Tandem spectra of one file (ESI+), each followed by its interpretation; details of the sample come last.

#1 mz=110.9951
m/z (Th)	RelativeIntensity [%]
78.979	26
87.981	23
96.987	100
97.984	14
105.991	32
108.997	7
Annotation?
Reads as inorganic or metal-containing ion. tR 458 s.

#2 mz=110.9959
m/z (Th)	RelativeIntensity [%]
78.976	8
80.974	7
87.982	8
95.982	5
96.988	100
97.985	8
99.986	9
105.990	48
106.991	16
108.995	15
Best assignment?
Reads as inorganic or metal-containing ion. tR 460 s.

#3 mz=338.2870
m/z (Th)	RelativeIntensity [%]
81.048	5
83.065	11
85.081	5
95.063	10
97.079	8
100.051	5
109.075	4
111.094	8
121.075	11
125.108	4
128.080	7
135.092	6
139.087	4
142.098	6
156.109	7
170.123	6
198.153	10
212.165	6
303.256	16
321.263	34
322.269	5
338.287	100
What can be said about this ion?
By mass alone: 125.108 C7H13N2+. No formula scored well. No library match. tR 465 s.

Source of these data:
Source given for the study: Homo sapiens
MS platform: maXis
Study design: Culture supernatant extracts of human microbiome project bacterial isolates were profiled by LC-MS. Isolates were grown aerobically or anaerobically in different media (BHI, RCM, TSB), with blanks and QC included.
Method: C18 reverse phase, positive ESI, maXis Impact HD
Strain: Staphylococcus epidermidis NIH05001
Setting: aerobic
Material: culture supernatant
Medium: tryptic soy broth
Extract: SPE, 100% methanol elution
Project: HMP cultures full set
Repository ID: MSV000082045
